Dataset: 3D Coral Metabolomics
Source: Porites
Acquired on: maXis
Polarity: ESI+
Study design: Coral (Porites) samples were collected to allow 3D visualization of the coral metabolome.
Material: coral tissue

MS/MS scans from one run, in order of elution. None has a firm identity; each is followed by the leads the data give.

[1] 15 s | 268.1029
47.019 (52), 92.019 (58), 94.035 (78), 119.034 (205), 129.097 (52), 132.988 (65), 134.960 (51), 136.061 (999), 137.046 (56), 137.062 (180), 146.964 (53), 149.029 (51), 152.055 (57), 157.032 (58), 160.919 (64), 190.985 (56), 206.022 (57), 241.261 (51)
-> Neutral losses: C5H8O4 to 136.061. Tentatively Adenosine, Nc1ncnc2c1ncn2C1OC(CO)C(O)C1O or a related isomer (C10H13N5O4, [M+H]+). Likely class: Purine nucleosides. This scan alone may not settle the call. Confidence 0.53.
Candidates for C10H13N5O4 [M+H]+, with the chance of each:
  Adenosine, Nc1ncnc2c1ncn2C1OC(CO)C(O)C1O 0.24
  something else 0.76

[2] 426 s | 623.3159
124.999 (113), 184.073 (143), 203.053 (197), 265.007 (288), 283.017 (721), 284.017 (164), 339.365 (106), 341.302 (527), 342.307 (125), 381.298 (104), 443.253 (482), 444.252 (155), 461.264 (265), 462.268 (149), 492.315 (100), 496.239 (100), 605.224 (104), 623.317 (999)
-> Neutral losses: C6H10O5 to 461.264, C6H12O6 to 443.253. Tentatively the lipid LPI 18:0 (C27H53O12P, [M+Na]+). This scan alone may not settle the call. Confidence 0.68.

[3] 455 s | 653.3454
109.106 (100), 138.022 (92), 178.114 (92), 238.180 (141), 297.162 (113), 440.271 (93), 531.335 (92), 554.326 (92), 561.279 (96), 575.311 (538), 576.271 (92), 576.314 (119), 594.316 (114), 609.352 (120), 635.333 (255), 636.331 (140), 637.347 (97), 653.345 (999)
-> Neutral losses: H2O to 635.333, CO2 to 609.352. Candidate ion formulas, none certain: C33H53N2O9S+, score 0.09; C36H49N2O9+, score 0.09. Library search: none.

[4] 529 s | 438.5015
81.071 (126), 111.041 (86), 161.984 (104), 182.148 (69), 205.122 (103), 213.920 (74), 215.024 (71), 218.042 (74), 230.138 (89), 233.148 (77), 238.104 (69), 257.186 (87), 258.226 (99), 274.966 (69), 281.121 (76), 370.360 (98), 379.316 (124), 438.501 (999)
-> Best ion formula, uncertain: C30H64N+. This scan alone may not settle the call.

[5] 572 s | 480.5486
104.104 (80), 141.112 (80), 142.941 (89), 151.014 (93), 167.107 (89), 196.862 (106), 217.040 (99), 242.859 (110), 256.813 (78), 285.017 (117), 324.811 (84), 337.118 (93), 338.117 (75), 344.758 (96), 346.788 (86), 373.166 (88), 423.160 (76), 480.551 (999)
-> Best ion formula, uncertain: C33H70N+. This scan alone may not settle the call.

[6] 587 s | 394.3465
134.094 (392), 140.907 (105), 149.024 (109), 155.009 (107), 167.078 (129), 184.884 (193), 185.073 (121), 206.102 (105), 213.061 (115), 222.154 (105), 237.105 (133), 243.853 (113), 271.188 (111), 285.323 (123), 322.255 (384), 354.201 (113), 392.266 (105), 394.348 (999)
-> Best ion formula, uncertain: C28H44N+. Much of the strong signal is not assigned to this ion.

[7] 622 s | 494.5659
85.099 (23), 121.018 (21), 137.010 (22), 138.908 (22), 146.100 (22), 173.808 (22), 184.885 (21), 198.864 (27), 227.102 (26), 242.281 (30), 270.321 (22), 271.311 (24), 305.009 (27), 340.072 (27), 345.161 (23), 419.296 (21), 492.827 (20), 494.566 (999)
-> Best ion formula, uncertain: C34H72N+. This scan alone may not settle the call.

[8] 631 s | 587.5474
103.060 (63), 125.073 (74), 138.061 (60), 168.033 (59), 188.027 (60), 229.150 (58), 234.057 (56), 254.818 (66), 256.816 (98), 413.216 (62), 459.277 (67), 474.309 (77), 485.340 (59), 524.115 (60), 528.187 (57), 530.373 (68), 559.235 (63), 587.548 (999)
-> Best ion formula, uncertain: C36H72N2NaO2+. Another ion of the same compound would help confirm this.

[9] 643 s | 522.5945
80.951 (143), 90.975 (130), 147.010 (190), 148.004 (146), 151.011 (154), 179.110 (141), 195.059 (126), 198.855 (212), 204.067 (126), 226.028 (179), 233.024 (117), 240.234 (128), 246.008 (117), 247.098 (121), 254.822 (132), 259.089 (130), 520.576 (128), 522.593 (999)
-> Best ion formula, uncertain: C36H76N+. This scan alone may not settle the call. Much of the strong signal is not assigned to this ion.

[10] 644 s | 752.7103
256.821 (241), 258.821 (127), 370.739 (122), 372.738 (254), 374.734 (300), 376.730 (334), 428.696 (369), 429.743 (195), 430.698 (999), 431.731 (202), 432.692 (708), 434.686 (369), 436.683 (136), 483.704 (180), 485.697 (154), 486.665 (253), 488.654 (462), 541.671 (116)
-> Best ion formula, uncertain: C47H94NO5+. This scan alone may not settle the call. Much of the strong signal is not assigned to this ion.

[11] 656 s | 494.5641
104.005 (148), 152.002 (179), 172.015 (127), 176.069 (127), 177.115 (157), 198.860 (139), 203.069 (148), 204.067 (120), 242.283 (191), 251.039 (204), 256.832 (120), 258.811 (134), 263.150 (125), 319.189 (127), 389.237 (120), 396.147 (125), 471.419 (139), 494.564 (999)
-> Best ion formula, uncertain: C34H72N+. This scan alone may not settle the call. Much of the strong signal is not assigned to this ion.

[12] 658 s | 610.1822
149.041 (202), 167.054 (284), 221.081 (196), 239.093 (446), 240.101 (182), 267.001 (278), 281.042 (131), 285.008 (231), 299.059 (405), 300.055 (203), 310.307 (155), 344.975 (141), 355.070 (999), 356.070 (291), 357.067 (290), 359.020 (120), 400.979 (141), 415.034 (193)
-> Reads as siloxane background ion. This scan alone may not settle the call. Confidence 0.93.

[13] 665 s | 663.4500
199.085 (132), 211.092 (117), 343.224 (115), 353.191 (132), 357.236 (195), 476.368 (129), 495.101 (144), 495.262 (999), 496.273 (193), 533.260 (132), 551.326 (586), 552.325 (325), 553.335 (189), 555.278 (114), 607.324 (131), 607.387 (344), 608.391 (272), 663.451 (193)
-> Neutral losses: C4H8 to 607.387. Tentatively Tris(2,4-di-tert-butylphenyl)phosphate, CC(C)(C)c1ccc(OP(=O)(Oc2ccc(C(C)(C)C)cc2C(C)(C)C)Oc2ccc(C(C)(C)C)cc2C(C)(C)C)c(C(C)(C)C)c1 or a related isomer (C42H63O4P, [M+H]+). Likely class: Organic phosphoric acids and derivatives. Confidence 0.58.
Candidates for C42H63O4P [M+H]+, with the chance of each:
  Tris(2,4-di-tert-butylphenyl)phosphate, CC(C)(C)c1ccc(OP(=O)(Oc2ccc(C(C)(C)C)cc2C(C)(C)C)Oc2ccc(C(C)(C)C)cc2C(C)(C)C)c(C(C)(C)C)c1 0.43
  tris(2,6-ditert-butylphenyl) phosphate, CC(C)(C)c1cccc(C(C)(C)C)c1OP(=O)(Oc1c(C(C)(C)C)cccc1C(C)(C)C)Oc1c(C(C)(C)C)cccc1C(C)(C)C 0.04
  something else 0.53

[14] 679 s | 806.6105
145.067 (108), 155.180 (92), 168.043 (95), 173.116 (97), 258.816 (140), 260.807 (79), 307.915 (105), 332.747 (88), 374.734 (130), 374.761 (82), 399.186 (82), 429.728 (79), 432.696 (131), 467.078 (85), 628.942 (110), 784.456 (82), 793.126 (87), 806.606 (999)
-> Best ion formula, uncertain: C45H85NNaO9+. Another ion of the same compound would help confirm this.

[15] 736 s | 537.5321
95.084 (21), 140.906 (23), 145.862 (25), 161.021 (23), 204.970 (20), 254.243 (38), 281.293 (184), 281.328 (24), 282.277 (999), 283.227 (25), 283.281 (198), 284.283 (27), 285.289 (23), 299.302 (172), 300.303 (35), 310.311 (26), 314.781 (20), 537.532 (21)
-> Best ion formula, uncertain: C34H69N2O2+. This scan alone may not settle the call. Confidence 0.78.
Candidates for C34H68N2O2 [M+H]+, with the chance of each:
  N-[2-(hexadecanoylamino)ethyl]hexadecanamide, CCCCCCCCCCCCCCCC(=O)NCCNC(=O)CCCCCCCCCCCCCCC 0.15
  2-hexyl-N-[2-(2-hexyldecanoylamino)ethyl]decanamide, CCCCCCCCC(CCCCCC)C(=O)NCCNC(=O)C(CCCCCC)CCCCCCCC 0.03
  something else 0.82

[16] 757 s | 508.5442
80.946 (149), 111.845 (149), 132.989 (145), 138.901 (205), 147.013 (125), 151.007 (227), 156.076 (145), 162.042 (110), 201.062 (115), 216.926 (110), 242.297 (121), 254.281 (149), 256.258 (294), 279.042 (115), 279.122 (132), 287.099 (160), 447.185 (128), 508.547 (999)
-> Best ion formula, uncertain: C34H70NO+. This scan alone may not settle the call. Much of the strong signal is not assigned to this ion.

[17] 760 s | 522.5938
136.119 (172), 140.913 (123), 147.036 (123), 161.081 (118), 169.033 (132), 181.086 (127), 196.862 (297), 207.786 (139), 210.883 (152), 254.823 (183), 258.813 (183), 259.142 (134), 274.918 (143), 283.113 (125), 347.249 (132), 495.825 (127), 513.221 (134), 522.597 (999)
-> Best ion formula, uncertain: C36H76N+. This scan alone may not settle the call. Much of the strong signal is not assigned to this ion.

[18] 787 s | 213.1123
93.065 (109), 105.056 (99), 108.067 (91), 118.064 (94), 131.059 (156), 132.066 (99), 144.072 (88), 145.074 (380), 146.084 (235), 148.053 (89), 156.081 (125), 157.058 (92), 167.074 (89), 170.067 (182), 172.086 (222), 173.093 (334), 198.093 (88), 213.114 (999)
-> Best ion formula, uncertain: C11H17O4+. The call may need more than this one scan. Much of the strong signal is not assigned to this ion.
